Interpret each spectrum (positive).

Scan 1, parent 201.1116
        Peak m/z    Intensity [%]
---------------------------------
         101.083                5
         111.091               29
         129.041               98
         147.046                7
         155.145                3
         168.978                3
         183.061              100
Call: Best ion formula, uncertain: C10H17O4+. This scan alone may not settle the call. Some main peaks are unassigned, so the spectrum may be mixed. Retention time: 390 s.

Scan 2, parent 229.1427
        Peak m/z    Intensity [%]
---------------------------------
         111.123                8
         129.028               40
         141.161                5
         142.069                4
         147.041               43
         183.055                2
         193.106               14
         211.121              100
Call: Best ion formula, uncertain: C12H21O4+. This scan alone may not settle the call. Some main peaks are unassigned, so the spectrum may be mixed. Retention time: 391 s.

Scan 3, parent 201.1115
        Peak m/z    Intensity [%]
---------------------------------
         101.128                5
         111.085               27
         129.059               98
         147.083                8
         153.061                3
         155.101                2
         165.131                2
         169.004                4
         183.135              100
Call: Best ion formula, uncertain: C10H17O4+. This scan alone may not settle the call. Some main peaks are unassigned, so the spectrum may be mixed. Retention time: 391 s.

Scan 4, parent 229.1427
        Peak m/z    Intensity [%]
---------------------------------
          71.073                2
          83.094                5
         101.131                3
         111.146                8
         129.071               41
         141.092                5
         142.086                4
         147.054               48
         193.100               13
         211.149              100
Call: Composition C12H21O4+; not identified further. This scan alone may not settle the call. Some main peaks are unassigned, so the spectrum may be mixed. Retention time: 392 s.

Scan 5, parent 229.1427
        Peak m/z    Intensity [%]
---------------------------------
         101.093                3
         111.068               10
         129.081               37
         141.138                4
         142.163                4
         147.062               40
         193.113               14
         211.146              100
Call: Composition C12H21O4+; not identified further. This scan alone may not settle the call. Some main peaks are unassigned, so the spectrum may be mixed. Retention time: 393 s.

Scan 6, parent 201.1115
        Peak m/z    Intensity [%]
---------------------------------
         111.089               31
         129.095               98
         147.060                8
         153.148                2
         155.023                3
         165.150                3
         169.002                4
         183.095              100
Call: Best ion formula, uncertain: C10H17O4+. This scan alone may not settle the call. Some main peaks are unassigned, so the spectrum may be mixed. Retention time: 393 s.

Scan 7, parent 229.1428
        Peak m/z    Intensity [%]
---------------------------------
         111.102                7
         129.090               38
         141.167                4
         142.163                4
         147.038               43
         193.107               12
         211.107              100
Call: Best ion formula, uncertain: C12H21O4+. This scan alone may not settle the call. Some main peaks are unassigned, so the spectrum may be mixed. Retention time: 394 s.

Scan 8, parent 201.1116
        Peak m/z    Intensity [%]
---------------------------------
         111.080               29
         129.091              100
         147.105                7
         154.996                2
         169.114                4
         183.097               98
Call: Best ion formula, uncertain: C10H17O4+. This scan alone may not settle the call. Retention time: 395 s.

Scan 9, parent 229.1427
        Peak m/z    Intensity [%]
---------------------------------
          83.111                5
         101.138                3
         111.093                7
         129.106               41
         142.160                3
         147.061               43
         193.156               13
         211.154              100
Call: Best ion formula, uncertain: C12H21O4+. This scan alone may not settle the call. Some main peaks are unassigned, so the spectrum may be mixed. Retention time: 396 s.

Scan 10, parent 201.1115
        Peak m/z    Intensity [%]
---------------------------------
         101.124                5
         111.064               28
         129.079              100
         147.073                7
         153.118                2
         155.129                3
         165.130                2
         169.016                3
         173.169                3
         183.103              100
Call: Best ion formula, uncertain: C10H17O4+. This scan alone may not settle the call. Retention time: 396 s.

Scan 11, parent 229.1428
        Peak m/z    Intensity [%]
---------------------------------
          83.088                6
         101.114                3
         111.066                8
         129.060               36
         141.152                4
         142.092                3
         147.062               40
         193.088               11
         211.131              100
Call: Neutral losses: H2O to 211.131. Best ion formula, uncertain: C12H21O4+. This scan alone may not settle the call. Retention time: 397 s.

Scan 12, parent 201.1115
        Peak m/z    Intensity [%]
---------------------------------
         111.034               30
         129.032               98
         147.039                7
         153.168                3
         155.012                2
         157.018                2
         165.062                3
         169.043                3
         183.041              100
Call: Best ion formula, uncertain: C10H17O4+. This scan alone may not settle the call. Some main peaks are unassigned, so the spectrum may be mixed. Retention time: 397 s.

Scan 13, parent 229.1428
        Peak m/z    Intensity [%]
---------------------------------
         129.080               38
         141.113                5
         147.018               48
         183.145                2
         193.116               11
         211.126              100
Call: Best ion formula, uncertain: C12H21O4+. This scan alone may not settle the call. Some main peaks are unassigned, so the spectrum may be mixed. Retention time: 398 s.

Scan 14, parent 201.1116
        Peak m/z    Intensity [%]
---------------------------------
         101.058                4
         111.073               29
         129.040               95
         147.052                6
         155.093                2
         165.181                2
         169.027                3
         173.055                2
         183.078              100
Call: Best ion formula, uncertain: C10H17O4+. This scan alone may not settle the call. Some main peaks are unassigned, so the spectrum may be mixed. Retention time: 398 s.

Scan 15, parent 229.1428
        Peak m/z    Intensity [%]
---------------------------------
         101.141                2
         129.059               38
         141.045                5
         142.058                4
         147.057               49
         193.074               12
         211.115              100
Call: Composition C12H21O4+; not identified further. This scan alone may not settle the call. Some main peaks are unassigned, so the spectrum may be mixed. Retention time: 399 s.

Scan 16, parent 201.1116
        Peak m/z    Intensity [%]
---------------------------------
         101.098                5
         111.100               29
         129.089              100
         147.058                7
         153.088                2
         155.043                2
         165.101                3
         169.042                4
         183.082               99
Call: Best ion formula, uncertain: C10H17O4+. This scan alone may not settle the call. Some main peaks are unassigned, so the spectrum may be mixed. Retention time: 399 s.

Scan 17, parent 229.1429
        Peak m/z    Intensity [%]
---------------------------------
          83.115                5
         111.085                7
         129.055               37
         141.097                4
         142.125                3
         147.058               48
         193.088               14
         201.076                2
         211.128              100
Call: Best ion formula, uncertain: C12H21O4+. This scan alone may not settle the call. Some main peaks are unassigned, so the spectrum may be mixed. Retention time: 400 s.

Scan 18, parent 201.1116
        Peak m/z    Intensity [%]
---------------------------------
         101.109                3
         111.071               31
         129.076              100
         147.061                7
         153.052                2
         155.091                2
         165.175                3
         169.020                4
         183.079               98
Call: Best ion formula, uncertain: C10H17O4+. This scan alone may not settle the call. Some main peaks are unassigned, so the spectrum may be mixed. Retention time: 401 s.

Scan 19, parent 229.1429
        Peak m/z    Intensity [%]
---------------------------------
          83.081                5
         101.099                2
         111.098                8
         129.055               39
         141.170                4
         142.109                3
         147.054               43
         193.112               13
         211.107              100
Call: Composition C12H21O4+; not identified further. This scan alone may not settle the call. Some main peaks are unassigned, so the spectrum may be mixed. Retention time: 402 s.

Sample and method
Species: Homo sapiens
Acquired on: LTQ Orbitrap Velos (Thermo Scientific)
Study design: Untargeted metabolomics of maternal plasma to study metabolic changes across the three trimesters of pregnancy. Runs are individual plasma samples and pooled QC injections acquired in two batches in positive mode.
This injection: material: maternal plasma
Dataset: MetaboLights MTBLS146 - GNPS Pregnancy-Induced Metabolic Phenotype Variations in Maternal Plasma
